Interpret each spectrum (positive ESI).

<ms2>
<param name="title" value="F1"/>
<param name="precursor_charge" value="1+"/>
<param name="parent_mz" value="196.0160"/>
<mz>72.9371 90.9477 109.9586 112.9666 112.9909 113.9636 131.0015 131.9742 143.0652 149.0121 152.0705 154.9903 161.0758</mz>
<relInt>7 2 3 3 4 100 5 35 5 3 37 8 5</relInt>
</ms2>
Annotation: Likely iron adduct ion: FeC6H10N3O+. Confidence 0.86. tR 5.0 min.

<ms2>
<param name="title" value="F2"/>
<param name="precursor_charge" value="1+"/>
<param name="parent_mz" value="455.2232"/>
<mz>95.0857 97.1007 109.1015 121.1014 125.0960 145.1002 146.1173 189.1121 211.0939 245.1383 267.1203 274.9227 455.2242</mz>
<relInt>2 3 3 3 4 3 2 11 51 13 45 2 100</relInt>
<ion>"C7H11+" "C7H13+" "C8H13+" "C9H13+" "C8H13O+" "C11H13+" "" "C9H17O4+" "C9H16NaO4+" "C12H21O5+" "C12H20NaO5+ (loss of C9H16O4)" "" "precursor"</ion>
</ms2>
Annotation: Tentative composition C21H36NaO9+. tR 5.0 min.

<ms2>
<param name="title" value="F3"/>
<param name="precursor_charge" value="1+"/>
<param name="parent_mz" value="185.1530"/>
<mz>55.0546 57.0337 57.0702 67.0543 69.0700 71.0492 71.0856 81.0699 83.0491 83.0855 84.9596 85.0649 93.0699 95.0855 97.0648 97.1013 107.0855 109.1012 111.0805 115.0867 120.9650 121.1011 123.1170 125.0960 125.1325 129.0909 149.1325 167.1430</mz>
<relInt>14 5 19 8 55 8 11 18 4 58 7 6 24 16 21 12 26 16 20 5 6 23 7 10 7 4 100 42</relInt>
<ion>"C4H7+ (loss of C7H14O2)" "C3H5O+ (loss of C8H16O)" "C4H9+ (loss of C7H12O2)" "C5H7+ (loss of C6H14O2)" "C5H9+ (loss of C6H12O2)" "C4H7O+ (loss of C7H14O)" "C5H11+ (loss of C6H10O2)" "C6H9+ (loss of C5H12O2)" "C5H7O+ (loss of C6H14O)" "C6H11+ (loss of C5H10O2)" "" "C5H9O+ (loss of C6H12O)" "C7H9+ (loss of C4H12O2)" "C7H11+ (loss of C4H10O2)" "C6H9O+ (loss of C5H12O)" "C7H13+ (loss of C4H8O2)" "C8H11+ (loss of C3H10O2)" "C8H13+ (loss of C3H8O2)" "C7H11O+ (loss of C4H10O)" "" "" "C9H13+ (loss of C2H8O2)" "C9H15+ (loss of C2H6O2)" "C8H13O+ (loss of C3H8O)" "C9H17+ (loss of C2H4O2)" "C7H13O2+ (loss of C4H8)" "C11H17+ (loss of 2 H2O)" "C11H19O+ (loss of H2O)"</ion>
</ms2>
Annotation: [M+H]+ of C11H20O2; probably delta-Undecalactone, CCCCCCC1CCCC(=O)O1 or a near isomer. Confidence 0.80. tR 5.0 min.
Candidates, with the chance of each: delta-Undecalactone, CCCCCCC1CCCC(=O)O1 as [M+H]+: 0.31 | 11-hydroxyundecanoic acid, O=C(O)CCCCCCCCCCO as [M+H-H2O]+: 0.06 | CCCCCCC1(C)CCC(=O)O1 as [M+H]+: 0.04 | none of these: 0.59

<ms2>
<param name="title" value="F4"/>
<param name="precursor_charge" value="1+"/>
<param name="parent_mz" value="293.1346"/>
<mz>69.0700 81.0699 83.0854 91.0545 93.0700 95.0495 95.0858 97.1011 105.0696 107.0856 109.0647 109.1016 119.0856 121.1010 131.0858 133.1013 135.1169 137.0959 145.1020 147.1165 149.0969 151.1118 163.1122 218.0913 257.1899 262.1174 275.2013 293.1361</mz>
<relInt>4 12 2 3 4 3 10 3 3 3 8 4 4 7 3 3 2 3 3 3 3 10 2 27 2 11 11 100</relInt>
<ion>"C5H9+" "C6H9+" "C6H11+" "C7H7+" "C7H9+" "C6H7O+ (loss of C8H15NaO4)" "C7H11+ (loss of C7H11NaO5)" "C7H13+ (loss of C7H9NaO5)" "C8H9+ (loss of C6H13NaO5)" "C8H11+ (loss of C6H11NaO5)" "C7H9O+ (loss of C7H13NaO4)" "C8H13+ (loss of C6H9NaO5)" "C9H11+ (loss of C5H11NaO5)" "C9H13+ (loss of C5H9NaO5)" "C10H11+ (loss of C4H11NaO5)" "C10H13+ (loss of C4H9NaO5)" "C10H15+ (loss of C4H7NaO5)" "C9H13O+ (loss of C5H9NaO4)" "C11H13+ (loss of C3H9NaO5)" "C11H15+ (loss of C3H7NaO5)" "C10H13O+ (loss of C4H9NaO4)" "C10H15O+ (loss of C4H7NaO4)" "C11H15O+ (loss of C3H7NaO4)" "C11H15NaO3+•" "" "C13H19NaO4+•" "" "precursor"</ion>
</ms2>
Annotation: Tentative composition C14H22NaO5+. Confidence 0.56. tR 5.0 min.

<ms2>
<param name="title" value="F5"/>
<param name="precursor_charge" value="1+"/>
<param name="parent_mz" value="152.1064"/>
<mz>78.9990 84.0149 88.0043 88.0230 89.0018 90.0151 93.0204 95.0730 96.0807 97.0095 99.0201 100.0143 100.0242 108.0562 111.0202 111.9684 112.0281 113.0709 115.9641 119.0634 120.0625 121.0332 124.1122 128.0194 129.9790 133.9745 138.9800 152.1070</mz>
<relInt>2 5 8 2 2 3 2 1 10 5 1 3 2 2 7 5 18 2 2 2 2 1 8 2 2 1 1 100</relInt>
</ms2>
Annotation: Tentative composition C9H14NO+. The call may need more than this one scan. tR 5.1 min.

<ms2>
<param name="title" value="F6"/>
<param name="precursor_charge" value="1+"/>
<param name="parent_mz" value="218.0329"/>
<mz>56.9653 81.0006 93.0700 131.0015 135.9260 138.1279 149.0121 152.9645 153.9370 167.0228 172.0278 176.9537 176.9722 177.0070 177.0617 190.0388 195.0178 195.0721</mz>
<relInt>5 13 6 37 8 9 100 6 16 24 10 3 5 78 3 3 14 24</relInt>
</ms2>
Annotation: Likely metal adduct ion. Confidence 0.84. tR 5.1 min.

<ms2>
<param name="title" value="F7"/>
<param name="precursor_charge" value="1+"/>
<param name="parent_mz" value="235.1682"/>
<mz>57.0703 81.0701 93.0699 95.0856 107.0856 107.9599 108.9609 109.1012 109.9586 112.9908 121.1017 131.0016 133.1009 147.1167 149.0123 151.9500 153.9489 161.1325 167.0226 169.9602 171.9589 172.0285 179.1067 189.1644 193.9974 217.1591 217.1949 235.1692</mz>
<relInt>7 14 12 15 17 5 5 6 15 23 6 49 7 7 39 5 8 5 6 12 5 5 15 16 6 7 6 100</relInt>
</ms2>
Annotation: Ion C15H23O2+, likely [M+H]+ of C15H22O2; structure open. tR 5.1 min.

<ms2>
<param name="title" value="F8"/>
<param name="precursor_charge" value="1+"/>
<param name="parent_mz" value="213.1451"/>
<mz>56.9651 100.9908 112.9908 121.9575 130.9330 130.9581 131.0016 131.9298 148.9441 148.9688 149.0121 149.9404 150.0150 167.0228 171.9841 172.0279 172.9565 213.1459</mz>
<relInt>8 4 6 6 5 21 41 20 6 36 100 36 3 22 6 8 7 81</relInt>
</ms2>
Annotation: Likely inorganic or metal-containing ion. This scan alone may not settle the call. Confidence 0.76. tR 5.1 min.

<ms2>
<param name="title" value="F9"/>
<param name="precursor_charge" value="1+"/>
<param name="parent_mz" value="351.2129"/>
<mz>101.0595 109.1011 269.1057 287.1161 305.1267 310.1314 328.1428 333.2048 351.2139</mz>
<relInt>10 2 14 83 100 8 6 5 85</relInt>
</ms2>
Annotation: Tentative composition C18H32NaO5+. Much of the strong signal is not assigned to this ion. tR 5.1 min.

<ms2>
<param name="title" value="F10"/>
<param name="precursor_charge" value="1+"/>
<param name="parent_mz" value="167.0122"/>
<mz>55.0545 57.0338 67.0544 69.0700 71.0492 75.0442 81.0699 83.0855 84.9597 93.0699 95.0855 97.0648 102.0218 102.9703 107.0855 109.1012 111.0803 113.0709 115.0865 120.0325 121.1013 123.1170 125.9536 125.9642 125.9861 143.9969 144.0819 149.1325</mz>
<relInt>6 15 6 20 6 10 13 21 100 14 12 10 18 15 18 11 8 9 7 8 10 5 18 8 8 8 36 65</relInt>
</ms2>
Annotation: Likely inorganic or metal-containing ion. This scan alone may not settle the call. Confidence 0.78. tR 5.1 min.

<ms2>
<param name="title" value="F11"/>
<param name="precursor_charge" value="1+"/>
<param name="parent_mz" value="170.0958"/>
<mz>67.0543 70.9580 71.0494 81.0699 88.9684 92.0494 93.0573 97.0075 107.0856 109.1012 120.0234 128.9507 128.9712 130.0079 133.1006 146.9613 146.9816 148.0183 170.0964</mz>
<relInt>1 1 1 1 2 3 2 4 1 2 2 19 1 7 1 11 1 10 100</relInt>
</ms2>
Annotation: Tentative composition C12H12N+. tR 5.1 min.

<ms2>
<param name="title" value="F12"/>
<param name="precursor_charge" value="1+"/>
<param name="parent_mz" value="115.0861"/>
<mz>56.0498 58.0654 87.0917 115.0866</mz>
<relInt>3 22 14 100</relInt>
<ion>"C3H6N+ (loss of C2H5NO)" "C3H8N+ (loss of C2H3NO)" "C4H11N2+ (loss of CO)" "precursor"</ion>
</ms2>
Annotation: [M+H]+ of C5H10N2O; best candidate, uncertain: 1,3-Dimethyl-2-imidazolidinone, CN1CCN(C)C1=O. Confidence 0.68. tR 5.1 min.
Candidates for C5H10N2O [M+H]+, with the chance of each: 1,3-Dimethyl-2-imidazolidinone, CN1CCN(C)C1=O: 0.68 | 1-methylpiperazin-2-one, CN1CCNCC1=O: 0.07 | none of these: 0.25

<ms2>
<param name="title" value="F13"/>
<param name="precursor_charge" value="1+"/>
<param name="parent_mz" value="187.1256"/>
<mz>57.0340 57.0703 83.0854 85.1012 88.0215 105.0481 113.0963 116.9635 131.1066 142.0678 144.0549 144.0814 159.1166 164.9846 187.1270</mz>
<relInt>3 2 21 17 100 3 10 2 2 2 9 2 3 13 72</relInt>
<ion>"" "" "C6H11+ from *C1CCCCC1" "C6H13+ from *C1CCCCC1" "C3H6NS+ (loss of C6H13N)" "" "" "" "" "" "" "" "" "" "precursor"</ion>
</ms2>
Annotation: Likely 3-cyclohexyl-1,1-dimethylthiourea, CN(C)C(=S)NC1CCCCC1 (C9H18N2S, [M+H]+). Confidence 0.72. tR 5.2 min.
Candidates for C9H18N2S [M+H]+, with the chance of each: 3-cyclohexyl-1,1-dimethylthiourea, CN(C)C(=S)NC1CCCCC1: 0.72 | none of these: 0.28

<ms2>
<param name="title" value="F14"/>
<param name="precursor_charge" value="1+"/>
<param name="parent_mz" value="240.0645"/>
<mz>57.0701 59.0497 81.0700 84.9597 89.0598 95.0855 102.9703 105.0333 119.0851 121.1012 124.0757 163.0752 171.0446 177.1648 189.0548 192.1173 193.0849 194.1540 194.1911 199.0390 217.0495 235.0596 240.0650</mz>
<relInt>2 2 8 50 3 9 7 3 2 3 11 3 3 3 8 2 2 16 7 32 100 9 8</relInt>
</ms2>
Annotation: Likely calcium adduct ion: CaC8H14N3O3+. Confidence 0.84. tR 5.2 min.

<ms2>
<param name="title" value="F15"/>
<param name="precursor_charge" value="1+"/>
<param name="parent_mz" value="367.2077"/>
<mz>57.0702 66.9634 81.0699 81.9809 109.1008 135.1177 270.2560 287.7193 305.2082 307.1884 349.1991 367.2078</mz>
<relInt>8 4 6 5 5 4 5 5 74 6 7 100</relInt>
<ion>"C4H9+" "" "C6H9+" "" "C8H13+" "C10H15+" "" "" "C17H30NaO3+ (loss of CH2O3)" "C16H28NaO4+ (loss of C2H4O2)" "C18H30NaO5+ (loss of H2O)" "precursor"</ion>
</ms2>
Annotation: A weak lead: FA 18:2;O4, C18H32O6, [M+Na]+. Confidence 0.65. tR 5.2 min.

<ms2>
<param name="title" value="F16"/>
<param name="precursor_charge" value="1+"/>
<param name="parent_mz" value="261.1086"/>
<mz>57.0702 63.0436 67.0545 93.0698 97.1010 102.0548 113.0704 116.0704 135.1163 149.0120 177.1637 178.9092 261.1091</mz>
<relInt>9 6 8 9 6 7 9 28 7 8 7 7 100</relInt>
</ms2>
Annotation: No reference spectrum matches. Tentative formulas, best first: C11H13N6O2+, score 0.17. Fragments with one fitting formula: 135.1163 C10H15+, 116.0704 C5H10NO2+, 113.0704 C5H9N2O+, 102.0548 C4H8NO2+, 97.1010 C7H13+, 93.0698 C7H9+, 67.0545 C5H7+, 63.0436 C2H7O2+, 57.0702 C4H9+. tR 5.2 min.

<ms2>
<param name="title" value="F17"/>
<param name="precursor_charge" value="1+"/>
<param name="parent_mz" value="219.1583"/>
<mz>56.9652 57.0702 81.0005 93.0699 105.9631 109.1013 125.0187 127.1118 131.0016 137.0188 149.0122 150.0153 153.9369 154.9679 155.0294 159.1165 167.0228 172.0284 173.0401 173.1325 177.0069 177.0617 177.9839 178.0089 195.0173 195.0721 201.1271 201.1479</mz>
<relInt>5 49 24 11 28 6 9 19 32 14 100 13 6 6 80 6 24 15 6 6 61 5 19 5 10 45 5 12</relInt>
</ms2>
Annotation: Ion formula C11H23O4+; adduct and structure open. Another ion of the same compound would help confirm this. Much of the strong signal is not assigned to this ion. tR 5.2 min.

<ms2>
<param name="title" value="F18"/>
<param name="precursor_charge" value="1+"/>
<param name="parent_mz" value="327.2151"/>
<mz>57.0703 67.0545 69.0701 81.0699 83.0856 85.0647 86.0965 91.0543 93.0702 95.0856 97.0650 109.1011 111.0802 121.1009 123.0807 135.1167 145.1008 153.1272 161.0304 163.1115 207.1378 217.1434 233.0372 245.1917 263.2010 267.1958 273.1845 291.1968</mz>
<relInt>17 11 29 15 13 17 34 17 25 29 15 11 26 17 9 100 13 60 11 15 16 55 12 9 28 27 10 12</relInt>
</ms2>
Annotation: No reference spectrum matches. No formula scored well. Precursor loses 3 H2O to 273.1845, C2H4O2 to 267.1958, CH2O2 + H2O to 263.2010. Fragments with one fitting formula: 163.1115 C11H15O+, 153.1272 C10H17O+, 145.1008 C11H13+, 135.1167 C10H15+, 123.0807 C8H11O+, 121.1009 C9H13+, 111.0802 C7H11O+, 109.1011 C8H13+, 97.0650 C6H9O+, 95.0856 C7H11+, 93.0702 C7H9+, 91.0543 C7H7+, 86.0965 C5H12N+, 85.0647 C5H9O+, 83.0856 C6H11+, 81.0699 C6H9+, 69.0701 C5H9+, 67.0545 C5H7+, 57.0703 C4H9+. Possible markers: 91.0543 (benzyl or tropylium), 86.0965 (leucine or isoleucine immonium). tR 5.2 min.

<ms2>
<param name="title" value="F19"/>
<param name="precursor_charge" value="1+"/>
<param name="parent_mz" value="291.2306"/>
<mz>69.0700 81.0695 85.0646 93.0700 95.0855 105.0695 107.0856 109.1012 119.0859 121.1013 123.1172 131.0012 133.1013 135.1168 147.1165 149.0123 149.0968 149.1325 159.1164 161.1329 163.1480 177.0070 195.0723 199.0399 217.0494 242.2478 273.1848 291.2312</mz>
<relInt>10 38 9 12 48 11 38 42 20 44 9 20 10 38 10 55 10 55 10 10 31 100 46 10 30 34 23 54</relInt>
<ion>"C5H9+" "C6H9+" "C5H9O+" "C7H9+ (loss of C12H22O2)" "C7H11+ (loss of C12H20O2)" "C8H9+ (loss of C11H22O2)" "C8H11+ (loss of C11H20O2)" "C8H13+ (loss of C11H18O2)" "C9H11+ (loss of C10H20O2)" "C9H13+ (loss of C10H18O2)" "C9H15+ (loss of C10H16O2)" "" "C10H13+ (loss of C9H18O2)" "C10H15+ (loss of C9H16O2)" "C11H15+ (loss of C8H16O2)" "" "C10H13O+ (loss of C9H18O)" "C11H17+ (loss of C8H14O2)" "C12H15+ (loss of C7H16O2)" "C12H17+ (loss of C7H14O2)" "C12H19+ (loss of C7H12O2)" "" "" "" "" "" "" "precursor"</ion>
</ms2>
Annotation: Ion formula C19H31O2+; adduct and structure open. Confidence 1.00. tR 5.3 min.

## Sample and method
Organism or sample type: Equus quagga boehmi
Mass spectrometer: Q Exactive
Material: feces
Extract: 50% methanol
Method: LC-MS/MS, Q Exactive, DDA
Project: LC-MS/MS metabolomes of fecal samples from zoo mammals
